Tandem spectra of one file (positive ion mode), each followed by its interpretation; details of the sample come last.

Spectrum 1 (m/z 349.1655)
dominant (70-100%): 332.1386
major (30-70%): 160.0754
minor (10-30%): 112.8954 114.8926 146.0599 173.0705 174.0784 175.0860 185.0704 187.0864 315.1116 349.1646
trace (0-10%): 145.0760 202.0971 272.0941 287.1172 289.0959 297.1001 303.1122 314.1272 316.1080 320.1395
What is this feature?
Ion C20H21N4O2+, likely [M+H]+ of C20H20N4O2; structure open. (p = 0.88). tR 3.1 min.
Fragment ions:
- 145.0760 C9H9N2+
- 146.0599 C9H8NO+
- 160.0754 C10H10NO+
- 173.0705 C10H9N2O+
- 174.0784 C10H10N2O+•
- 175.0860 C10H11N2O+
- 185.0704 C11H9N2O+
- 187.0864 C11H11N2O+
- 202.0971 C11H12N3O+
- 287.1172 C19H15N2O+ loss of CH6N2O
- 289.0959 C18H13N2O2+ loss of C2H8N2
- 303.1122 C19H15N2O2+ loss of CH6N2
- 332.1386 C20H18N3O2+ loss of NH3
- 349.1646 C20H21N4O2+ precursor

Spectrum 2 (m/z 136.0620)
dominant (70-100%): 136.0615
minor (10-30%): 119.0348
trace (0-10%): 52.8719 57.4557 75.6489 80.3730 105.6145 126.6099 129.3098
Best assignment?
Composition C5H6N5+; not identified further. This scan alone may not settle the call. tR 15.5 min.

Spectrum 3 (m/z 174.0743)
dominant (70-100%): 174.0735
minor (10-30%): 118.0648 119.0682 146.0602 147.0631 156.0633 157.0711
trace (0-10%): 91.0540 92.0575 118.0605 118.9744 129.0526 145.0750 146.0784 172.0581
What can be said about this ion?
Composition C10H9N2O+; not identified further. What was isolated is the M+1 isotope of that ion. tR 2.5 min.

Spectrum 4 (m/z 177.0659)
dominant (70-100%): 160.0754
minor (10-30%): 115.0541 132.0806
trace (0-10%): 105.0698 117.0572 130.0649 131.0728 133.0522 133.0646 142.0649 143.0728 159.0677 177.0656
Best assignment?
Composition C9H9N2O2+; not identified further. Much of the strong signal is not assigned to this ion. tR 2.5 min.

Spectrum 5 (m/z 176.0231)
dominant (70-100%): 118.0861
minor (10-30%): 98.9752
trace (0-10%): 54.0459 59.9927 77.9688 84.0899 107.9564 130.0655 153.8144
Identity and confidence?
Formula: undetermined. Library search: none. tR 12.6 min.

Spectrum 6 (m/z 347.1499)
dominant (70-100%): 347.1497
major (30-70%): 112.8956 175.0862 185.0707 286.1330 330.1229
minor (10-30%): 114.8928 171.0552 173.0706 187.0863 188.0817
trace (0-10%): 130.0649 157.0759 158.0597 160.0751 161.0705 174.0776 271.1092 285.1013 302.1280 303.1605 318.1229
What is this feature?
Tentative composition C20H19N4O2+. This scan alone may not settle the call. (p = 0.68). tR 3.1 min.
Fragment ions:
- 130.0649 C9H8N+
- 157.0759 C10H9N2+
- 158.0597 C10H8NO+
- 160.0751 C10H10NO+
- 161.0705 C9H9N2O+
- 171.0552 C10H7N2O+
- 173.0706 C10H9N2O+
- 175.0862 C10H11N2O+
- 185.0707 C11H9N2O+
- 187.0863 C11H11N2O+
- 188.0817 C10H10N3O+
- 285.1013 C19H13N2O+ loss of CH6N2O
- 286.1330 C19H16N3+ loss of CH3NO2
- 302.1280 C19H16N3O+ loss of CH3NO
- 303.1605 C19H19N4+ loss of CO2
- 318.1229 C19H16N3O2+ loss of CH3N
- 330.1229 C20H16N3O2+ loss of NH3
- 347.1497 C20H19N4O2+ precursor

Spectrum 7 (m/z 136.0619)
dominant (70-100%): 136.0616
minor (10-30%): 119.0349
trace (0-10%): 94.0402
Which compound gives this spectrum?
Composition C5H6N5+; not identified further. (p = 1.00). tR 10.0 min.
Fragment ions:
- 94.0402 C4H4N3+ loss of CH2N2
- 119.0349 C5H3N4+ loss of NH3
- 136.0616 C5H6N5+ precursor

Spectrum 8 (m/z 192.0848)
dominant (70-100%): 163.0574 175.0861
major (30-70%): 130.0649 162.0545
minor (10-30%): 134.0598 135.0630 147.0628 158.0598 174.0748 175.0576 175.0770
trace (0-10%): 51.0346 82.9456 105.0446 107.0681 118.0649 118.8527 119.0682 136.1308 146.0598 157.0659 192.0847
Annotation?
Composition C10H11N2O2+; not identified further. What was isolated is the M+1 isotope of that ion. tR 2.5 min.

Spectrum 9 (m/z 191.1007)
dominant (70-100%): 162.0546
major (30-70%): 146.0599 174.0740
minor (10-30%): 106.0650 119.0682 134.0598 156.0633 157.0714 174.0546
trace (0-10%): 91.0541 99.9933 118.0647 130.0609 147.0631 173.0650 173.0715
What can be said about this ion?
Composition C10H12N3O+; not identified further. What was isolated is the M+1 isotope of that ion. tR 2.6 min.

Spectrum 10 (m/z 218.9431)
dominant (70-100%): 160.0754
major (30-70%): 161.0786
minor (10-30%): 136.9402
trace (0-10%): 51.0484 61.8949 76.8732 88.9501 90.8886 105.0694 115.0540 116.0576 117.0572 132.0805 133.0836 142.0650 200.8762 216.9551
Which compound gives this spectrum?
Formula: undetermined. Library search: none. tR 2.5 min.

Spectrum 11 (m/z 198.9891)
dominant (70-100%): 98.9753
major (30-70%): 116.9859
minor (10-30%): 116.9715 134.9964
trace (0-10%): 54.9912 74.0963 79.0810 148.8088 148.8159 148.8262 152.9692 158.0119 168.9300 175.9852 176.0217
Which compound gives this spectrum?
Probably not a sample metabolite as such: calcium adduct ion, CaC4H8O5Na+. (p = 0.61). tR 11.5 min.

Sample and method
Instrument: Thermo Fusion
Run details: run type: standard; method: positive ion mode; material: metabolite standards
Data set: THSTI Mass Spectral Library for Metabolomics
